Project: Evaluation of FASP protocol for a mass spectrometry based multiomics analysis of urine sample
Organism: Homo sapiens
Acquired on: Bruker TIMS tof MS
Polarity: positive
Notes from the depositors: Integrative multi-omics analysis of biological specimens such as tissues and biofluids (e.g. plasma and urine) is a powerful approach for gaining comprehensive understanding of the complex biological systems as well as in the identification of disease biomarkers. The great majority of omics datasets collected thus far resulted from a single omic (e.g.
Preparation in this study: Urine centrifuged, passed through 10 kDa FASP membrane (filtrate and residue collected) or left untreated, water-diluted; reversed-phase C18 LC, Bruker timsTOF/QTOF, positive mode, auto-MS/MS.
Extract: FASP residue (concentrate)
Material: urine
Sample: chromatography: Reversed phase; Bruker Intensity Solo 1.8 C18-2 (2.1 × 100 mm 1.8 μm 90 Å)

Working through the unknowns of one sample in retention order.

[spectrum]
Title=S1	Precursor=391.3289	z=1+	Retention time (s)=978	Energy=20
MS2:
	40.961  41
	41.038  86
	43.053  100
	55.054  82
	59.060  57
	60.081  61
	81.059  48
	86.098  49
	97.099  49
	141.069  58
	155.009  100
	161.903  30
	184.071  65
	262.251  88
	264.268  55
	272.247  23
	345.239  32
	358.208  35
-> Small ions: 141.069 C11H9+, 60.081 C3H10N+, 59.060 C2H7N2+, 55.054 C4H7+, 41.038 C3H5+. No formula scored well. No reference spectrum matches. The spectrum may be mixed.

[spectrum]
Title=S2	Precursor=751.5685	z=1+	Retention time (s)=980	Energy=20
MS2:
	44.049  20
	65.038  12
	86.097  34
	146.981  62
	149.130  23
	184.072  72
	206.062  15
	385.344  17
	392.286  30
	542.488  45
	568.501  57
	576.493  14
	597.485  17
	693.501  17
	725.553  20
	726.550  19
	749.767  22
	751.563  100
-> Small ions: 86.097 C5H12N+, 65.038 C5H5+, 44.049 C2H6N+. No formula scored well. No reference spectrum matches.

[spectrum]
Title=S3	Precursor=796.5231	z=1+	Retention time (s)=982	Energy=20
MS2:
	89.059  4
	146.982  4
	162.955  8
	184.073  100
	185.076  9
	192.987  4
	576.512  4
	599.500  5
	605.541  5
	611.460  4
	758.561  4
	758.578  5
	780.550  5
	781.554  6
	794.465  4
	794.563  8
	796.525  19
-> Probably PC 34:2, C42H80NO8P, as [M+K]+. This ion alone may not settle the call. The spectrum may be mixed.
Peaks:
- 796.525 C42H80KNO8P+ (precursor)
- 599.500 C39H67O4+
- 576.512 C40H66NO+
- 162.955 C2H5KO4P+

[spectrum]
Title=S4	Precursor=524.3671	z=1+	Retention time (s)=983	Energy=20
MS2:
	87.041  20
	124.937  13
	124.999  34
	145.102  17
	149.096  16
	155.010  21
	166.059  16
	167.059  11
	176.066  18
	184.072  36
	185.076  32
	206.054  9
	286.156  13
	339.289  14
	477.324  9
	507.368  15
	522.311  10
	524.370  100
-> The ion is C26H55NO7P+. This scan alone may not settle the call.

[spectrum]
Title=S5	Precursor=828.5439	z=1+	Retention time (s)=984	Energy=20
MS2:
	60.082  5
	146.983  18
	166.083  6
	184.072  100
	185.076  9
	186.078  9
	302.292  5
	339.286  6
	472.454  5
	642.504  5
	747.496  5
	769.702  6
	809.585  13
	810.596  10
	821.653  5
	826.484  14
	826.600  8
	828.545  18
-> Tentative composition C46H80NNaO8P+. This ion alone may not settle the call. The spectrum may be mixed.
Peaks:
- 828.545 C46H80NNaO8P+ (precursor)
- 339.286 C19H40NaO3+
- 166.083 C7H13NNaO2+
- 146.983 C4H4O4P+

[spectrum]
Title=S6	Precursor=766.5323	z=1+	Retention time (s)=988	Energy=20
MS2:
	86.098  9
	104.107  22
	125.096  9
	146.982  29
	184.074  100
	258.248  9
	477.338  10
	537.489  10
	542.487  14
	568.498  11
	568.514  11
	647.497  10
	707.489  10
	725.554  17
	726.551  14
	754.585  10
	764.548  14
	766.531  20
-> The ion is C41H78NNaO8P+. This ion alone may not settle the call. The spectrum may be mixed.

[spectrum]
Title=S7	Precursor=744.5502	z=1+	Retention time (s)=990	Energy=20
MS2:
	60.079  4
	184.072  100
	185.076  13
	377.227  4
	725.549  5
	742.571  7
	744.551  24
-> The ion is C41H79NO8P+. This scan alone may not settle the call.
Peaks:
- 744.551 C41H79NO8P+ (precursor)
- 184.072 C5H15NO4P+

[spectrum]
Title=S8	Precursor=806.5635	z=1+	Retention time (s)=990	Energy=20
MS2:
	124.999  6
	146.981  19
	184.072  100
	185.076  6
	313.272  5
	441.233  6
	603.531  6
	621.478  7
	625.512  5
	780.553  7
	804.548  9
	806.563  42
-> C46H81NO8P+; most likely C46H80NO8P as [M+H]+. No structure assigned. Class: Glycerophospholipids.
Peaks:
- 806.563 C46H81NO8P+ (precursor)
- 780.553 C44H79NO8P+ (loss of C2H2)
- 625.512 C34H74O7P+
- 603.531 C39H71O4+
- 313.272 C19H37O3+
- 184.072 C5H15NO4P+
- 124.999 C2H6O4P+

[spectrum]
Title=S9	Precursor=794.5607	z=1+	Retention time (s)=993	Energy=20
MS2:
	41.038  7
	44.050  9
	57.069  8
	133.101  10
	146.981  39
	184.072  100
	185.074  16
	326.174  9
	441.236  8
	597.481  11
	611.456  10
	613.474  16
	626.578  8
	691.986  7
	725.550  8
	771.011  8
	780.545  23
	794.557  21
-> Tentative composition C43H82NNaO8P+. This ion alone may not settle the call. The spectrum may be mixed.
Peaks:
- 794.557 C43H82NNaO8P+ (precursor)
- 441.236 C21H39NaO6P+
- 326.174 C20H24NO3+
- 146.981 C2H5NaO4P+
- 133.101 C10H13+
- 57.069 C4H9+
- 44.050 C2H6N+
- 41.038 C3H5+

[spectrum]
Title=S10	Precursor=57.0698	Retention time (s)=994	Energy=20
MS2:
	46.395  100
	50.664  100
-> Tentative composition C4H9+. May be an in-source fragment. Much of the strong signal is not assigned to this ion.

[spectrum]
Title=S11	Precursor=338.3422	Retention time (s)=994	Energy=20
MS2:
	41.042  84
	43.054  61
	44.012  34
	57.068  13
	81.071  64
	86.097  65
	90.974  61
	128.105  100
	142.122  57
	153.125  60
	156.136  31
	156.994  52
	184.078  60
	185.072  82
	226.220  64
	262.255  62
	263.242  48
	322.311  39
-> Small ions: 142.122 C8H16NO+, 86.097 C5H12N+, 43.054 C3H7+. Commonly read as 86.097 (leucine or isoleucine immonium), though other structures fit. No formula scored well. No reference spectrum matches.

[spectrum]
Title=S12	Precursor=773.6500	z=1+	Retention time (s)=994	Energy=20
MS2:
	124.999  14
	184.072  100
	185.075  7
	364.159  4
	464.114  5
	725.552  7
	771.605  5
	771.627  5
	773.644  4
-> Probably SM 39:1;O2, C44H89N2O6P, as [M+H]+. The spectrum may be mixed.
Peaks:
- 773.644 C44H90N2O6P+ (precursor)
- 184.072 C5H15NO4P+
- 124.999 C2H6O4P+

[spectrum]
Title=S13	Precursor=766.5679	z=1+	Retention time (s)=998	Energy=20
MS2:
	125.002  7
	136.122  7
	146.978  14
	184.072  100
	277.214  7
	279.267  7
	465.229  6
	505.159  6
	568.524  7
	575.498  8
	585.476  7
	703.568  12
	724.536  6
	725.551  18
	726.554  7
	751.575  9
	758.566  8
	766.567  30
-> Tentative composition C44H81NO7P+. Class: Glycerophospholipids. This scan alone may not settle the call. The spectrum may be mixed.
Peaks:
- 766.567 C44H81NO7P+ (precursor)
- 279.267 C19H35O+
- 184.072 C5H15NO4P+

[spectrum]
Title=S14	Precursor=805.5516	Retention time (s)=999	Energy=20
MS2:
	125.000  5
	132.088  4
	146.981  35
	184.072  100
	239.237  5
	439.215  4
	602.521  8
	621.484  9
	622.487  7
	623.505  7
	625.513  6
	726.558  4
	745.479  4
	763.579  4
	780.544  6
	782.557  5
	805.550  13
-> Probably PC 38:7, C46H78NO8P, as [M+H]+. What was isolated is the M+1 isotope of that ion.

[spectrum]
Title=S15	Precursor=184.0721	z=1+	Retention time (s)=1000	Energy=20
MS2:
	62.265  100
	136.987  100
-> The ion is C5H15NO4P+. May be an in-source fragment. Much of the strong signal is not assigned to this ion.
